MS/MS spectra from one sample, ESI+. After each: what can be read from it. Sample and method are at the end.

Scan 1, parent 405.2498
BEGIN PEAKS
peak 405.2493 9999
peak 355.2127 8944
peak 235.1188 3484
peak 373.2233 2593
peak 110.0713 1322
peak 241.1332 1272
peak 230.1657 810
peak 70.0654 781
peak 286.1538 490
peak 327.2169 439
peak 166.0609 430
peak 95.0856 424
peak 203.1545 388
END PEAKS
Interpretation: Precursor loses CH4O to 373.2233. By mass alone: 110.0713 C5H8N3+, 70.0654 C4H8N+. Tentative formulas, best first: C21H33N4O4+, score 0.55. Top candidate: [M+H]+ of C21H32N4O4. RT 183 s.

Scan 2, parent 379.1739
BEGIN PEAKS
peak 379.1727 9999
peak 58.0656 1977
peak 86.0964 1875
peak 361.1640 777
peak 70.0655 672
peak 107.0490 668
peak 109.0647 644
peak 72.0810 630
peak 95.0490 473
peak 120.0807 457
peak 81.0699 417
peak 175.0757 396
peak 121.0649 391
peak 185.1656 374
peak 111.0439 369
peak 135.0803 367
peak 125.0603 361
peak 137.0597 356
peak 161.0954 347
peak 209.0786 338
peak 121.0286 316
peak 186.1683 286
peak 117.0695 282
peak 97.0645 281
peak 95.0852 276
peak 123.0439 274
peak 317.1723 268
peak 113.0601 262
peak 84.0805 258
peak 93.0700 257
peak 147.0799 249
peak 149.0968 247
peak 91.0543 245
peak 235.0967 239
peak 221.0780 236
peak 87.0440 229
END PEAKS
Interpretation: Precursor loses H2O to 361.1640. By mass alone: 120.0807 C8H10N+, 109.0647 C7H9O+, 107.0490 C7H7O+, 95.0490 C6H7O+, 86.0964 C5H12N+, 72.0810 C4H10N+, 70.0655 C4H8N+, 58.0656 C3H8N+. Often a marker: 120.0807 (phenylalanine immonium), 86.0964 (leucine or isoleucine immonium), 70.0655 (proline immonium); isomers are possible. RT 187 s.

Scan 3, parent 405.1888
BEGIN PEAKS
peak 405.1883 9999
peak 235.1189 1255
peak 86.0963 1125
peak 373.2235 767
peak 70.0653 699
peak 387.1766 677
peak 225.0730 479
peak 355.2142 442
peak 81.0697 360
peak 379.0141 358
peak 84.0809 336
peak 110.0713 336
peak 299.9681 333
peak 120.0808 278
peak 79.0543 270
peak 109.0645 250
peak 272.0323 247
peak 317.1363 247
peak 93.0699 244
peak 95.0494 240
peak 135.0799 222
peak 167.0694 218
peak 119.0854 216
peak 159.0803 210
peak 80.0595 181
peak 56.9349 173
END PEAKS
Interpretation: By mass alone: 120.0808 C8H10N+, 110.0713 C5H8N3+, 109.0645 C7H9O+, 86.0963 C5H12N+, 84.0809 C5H10N+, 81.0697 C6H9+, 79.0543 C6H7+, 70.0653 C4H8N+. Often a marker: 120.0808 (phenylalanine immonium), 110.0713 (histidine immonium), 86.0963 (leucine or isoleucine immonium); isomers are possible. RT 187 s.

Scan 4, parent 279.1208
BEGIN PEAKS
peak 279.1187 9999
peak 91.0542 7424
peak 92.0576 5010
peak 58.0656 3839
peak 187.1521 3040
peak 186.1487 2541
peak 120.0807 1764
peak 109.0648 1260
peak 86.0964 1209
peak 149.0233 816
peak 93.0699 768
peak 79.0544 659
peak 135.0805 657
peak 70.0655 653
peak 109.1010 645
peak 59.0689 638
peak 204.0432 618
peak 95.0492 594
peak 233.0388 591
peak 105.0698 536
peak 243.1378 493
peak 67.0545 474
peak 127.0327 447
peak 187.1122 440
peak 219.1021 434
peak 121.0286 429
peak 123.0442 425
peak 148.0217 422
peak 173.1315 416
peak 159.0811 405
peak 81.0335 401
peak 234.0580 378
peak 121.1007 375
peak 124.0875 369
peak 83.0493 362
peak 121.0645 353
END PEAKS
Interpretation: By mass alone: 135.0805 C9H11O+, 120.0807 C8H10N+, 109.0648 C7H9O+, 93.0699 C7H9+, 91.0542 C7H7+, 86.0964 C5H12N+, 79.0544 C6H7+, 58.0656 C3H8N+. Often a marker: 120.0807 (phenylalanine immonium), 91.0542 (benzyl or tropylium), 86.0964 (leucine or isoleucine immonium); isomers are possible. RT 190 s.

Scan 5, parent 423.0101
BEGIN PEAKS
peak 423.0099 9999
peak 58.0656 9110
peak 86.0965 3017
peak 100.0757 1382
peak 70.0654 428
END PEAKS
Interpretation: By mass alone: 100.0757 C5H10NO+, 86.0965 C5H12N+, 58.0656 C3H8N+. Often a marker: 86.0965 (leucine or isoleucine immonium); isomers are possible. Tentative formulas, best first: C11H13N4O10P2+, score 0.44. RT 191 s.

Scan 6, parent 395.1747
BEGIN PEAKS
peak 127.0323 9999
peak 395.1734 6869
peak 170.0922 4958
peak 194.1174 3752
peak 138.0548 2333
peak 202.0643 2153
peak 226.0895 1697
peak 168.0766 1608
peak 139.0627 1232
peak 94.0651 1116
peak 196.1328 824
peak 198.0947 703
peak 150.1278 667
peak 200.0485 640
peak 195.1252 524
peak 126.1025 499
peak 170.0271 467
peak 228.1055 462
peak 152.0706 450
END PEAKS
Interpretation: By mass alone: 170.0922 C7H12N3O2+, 168.0766 C7H10N3O2+, 150.1278 C10H16N+, 138.0548 C7H8NO2+, 94.0651 C6H8N+. Tentative formulas, best first: C18H27N4O4S+, score 0.41. RT 192 s.

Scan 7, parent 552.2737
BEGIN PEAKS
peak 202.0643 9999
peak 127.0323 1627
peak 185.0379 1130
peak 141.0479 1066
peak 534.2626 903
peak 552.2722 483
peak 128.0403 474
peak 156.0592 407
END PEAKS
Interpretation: Tentative formulas, best first: C27H42N3O7S+, score 0.77. Top candidate: [M+H]+ of C27H41N3O7S. RT 193 s.

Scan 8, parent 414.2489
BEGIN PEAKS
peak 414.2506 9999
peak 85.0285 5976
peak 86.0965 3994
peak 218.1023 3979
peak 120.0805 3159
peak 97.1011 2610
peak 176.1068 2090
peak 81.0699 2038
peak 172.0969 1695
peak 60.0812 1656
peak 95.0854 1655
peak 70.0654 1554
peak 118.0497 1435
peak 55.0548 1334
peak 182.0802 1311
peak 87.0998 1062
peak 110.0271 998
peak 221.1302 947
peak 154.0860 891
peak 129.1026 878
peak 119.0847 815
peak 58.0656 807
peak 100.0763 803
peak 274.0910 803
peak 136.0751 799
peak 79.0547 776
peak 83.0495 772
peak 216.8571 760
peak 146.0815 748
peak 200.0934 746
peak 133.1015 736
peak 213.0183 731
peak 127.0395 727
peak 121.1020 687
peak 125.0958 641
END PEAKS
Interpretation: By mass alone: 172.0969 C8H14NO3+, 120.0805 C8H10N+, 97.1011 C7H13+, 95.0854 C7H11+, 86.0965 C5H12N+, 85.0285 C4H5O2+, 81.0699 C6H9+, 60.0812 C3H10N+. Often a marker: 120.0805 (phenylalanine immonium), 86.0965 (leucine or isoleucine immonium), 85.0285 (the acylcarnitine marker); isomers are possible. Tentative formulas, best first: C21H36NO7+, score 0.65. RT 193 s.

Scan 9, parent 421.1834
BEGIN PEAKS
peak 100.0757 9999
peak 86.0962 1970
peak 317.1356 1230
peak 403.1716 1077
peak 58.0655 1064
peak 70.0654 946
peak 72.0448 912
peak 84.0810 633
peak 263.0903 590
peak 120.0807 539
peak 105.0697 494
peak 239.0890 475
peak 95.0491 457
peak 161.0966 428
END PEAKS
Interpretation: Precursor loses H2O to 403.1716. By mass alone: 120.0807 C8H10N+, 100.0757 C5H10NO+, 86.0962 C5H12N+, 84.0810 C5H10N+, 72.0448 C3H6NO+, 70.0654 C4H8N+, 58.0655 C3H8N+. Often a marker: 86.0962 (leucine or isoleucine immonium); isomers are possible. RT 194 s.

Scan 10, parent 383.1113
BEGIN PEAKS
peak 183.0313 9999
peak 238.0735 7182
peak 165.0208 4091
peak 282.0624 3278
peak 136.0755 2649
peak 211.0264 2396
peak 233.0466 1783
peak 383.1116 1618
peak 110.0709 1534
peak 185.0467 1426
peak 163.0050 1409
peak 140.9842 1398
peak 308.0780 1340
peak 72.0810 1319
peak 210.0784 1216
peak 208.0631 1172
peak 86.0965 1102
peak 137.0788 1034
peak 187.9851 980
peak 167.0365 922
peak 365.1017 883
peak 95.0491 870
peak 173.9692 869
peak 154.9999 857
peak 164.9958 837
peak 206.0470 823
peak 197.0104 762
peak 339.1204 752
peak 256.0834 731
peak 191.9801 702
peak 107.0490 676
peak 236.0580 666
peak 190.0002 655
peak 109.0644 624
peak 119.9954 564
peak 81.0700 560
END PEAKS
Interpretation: By mass alone: 136.0755 C8H10NO+, 110.0709 C5H8N3+, 109.0644 C7H9O+, 107.0490 C7H7O+, 95.0491 C6H7O+, 86.0965 C5H12N+, 81.0700 C6H9+, 72.0810 C4H10N+. Often a marker: 136.0755 (tyrosine immonium), 110.0709 (histidine immonium); isomers are possible. Tentative formulas, best first: C15H20N4O6P+, score 0.15. RT 198 s.

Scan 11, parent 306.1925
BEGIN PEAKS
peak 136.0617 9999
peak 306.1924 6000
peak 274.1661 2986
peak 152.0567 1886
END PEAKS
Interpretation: Precursor loses CH4O to 274.1661. By mass alone: 136.0617 C5H6N5+. Often a marker: 136.0617 (protonated adenine); isomers are possible. Tentative formulas, best first: C15H24N5O2+, score 0.36. RT 199 s.

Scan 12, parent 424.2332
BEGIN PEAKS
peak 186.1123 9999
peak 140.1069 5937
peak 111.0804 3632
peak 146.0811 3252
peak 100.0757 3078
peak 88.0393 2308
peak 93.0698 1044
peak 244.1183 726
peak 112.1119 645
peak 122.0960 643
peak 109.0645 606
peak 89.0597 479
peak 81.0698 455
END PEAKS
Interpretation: By mass alone: 146.0811 C6H12NO3+, 140.1069 C8H14NO+, 122.0960 C8H12N+, 112.1119 C7H14N+, 111.0804 C7H11O+, 100.0757 C5H10NO+, 93.0698 C7H9+, 88.0393 C3H6NO2+. Tentative formulas, best first: C22H34NO7+, score 0.88. RT 200 s.

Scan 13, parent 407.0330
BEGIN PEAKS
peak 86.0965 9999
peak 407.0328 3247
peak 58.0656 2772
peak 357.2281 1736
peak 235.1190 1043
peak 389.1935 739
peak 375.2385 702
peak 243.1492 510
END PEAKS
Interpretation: Likely formula C15H24Br2N2O ([M+H]+, ion C15H25Br2N2O+). RT 203 s.
Possible structures for C15H24Br2N2O [M+H]+ (probability): 0.46 Aplysamine-1, CN(C)CCCOc1c(Br)cc(CCN(C)C)cc1Br | 0.54 other

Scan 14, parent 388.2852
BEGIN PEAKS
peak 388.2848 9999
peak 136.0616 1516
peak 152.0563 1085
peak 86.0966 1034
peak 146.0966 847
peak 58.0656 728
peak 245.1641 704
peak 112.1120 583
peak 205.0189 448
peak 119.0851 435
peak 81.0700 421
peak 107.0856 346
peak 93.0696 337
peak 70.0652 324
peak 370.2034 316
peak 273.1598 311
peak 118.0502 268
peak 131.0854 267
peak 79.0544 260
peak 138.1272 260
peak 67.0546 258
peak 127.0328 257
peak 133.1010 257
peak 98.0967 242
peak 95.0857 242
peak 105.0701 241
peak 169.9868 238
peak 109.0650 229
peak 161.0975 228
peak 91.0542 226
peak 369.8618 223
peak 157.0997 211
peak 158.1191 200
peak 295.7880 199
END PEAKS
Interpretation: Tentative composition C24H38NO3+. The call may need more than this one scan. RT 207 s.

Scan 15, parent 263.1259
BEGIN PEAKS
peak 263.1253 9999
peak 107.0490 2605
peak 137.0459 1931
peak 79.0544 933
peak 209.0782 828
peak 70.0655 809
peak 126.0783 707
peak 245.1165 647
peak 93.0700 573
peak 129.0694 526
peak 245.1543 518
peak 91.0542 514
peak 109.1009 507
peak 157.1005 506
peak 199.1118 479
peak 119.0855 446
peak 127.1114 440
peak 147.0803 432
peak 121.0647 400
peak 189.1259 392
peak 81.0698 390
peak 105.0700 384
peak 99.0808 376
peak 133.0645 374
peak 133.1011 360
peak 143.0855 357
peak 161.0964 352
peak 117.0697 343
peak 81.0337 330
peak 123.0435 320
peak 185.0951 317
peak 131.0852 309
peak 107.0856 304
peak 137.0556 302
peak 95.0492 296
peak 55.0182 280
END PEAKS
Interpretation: Precursor loses C2H2O3 to 189.1259. By mass alone: 137.0459 C5H5N4O+, 129.0694 C10H9+, 109.1009 C8H13+, 107.0490 C7H7O+, 93.0700 C7H9+, 91.0542 C7H7+, 79.0544 C6H7+, 70.0655 C4H8N+. Often a marker: 91.0542 (benzyl or tropylium), 70.0655 (proline immonium); isomers are possible. Tentative formulas, best first: C11H15N6O2+, score 0.47. RT 208 s.

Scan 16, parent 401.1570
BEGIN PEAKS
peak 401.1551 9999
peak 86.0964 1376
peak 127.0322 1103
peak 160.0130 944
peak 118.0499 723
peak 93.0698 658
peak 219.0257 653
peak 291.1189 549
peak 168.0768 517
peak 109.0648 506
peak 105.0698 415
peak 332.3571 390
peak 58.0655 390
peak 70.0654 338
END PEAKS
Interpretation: By mass alone: 168.0768 C7H10N3O2+, 118.0499 C4H8NO3+, 109.0648 C7H9O+, 105.0698 C8H9+, 93.0698 C7H9+, 86.0964 C5H12N+, 70.0654 C4H8N+, 58.0655 C3H8N+. Often a marker: 86.0964 (leucine or isoleucine immonium), 70.0654 (proline immonium); isomers are possible. RT 208 s.

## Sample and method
Source given for the study: environmental samples
MS platform: Q Exactive
Method: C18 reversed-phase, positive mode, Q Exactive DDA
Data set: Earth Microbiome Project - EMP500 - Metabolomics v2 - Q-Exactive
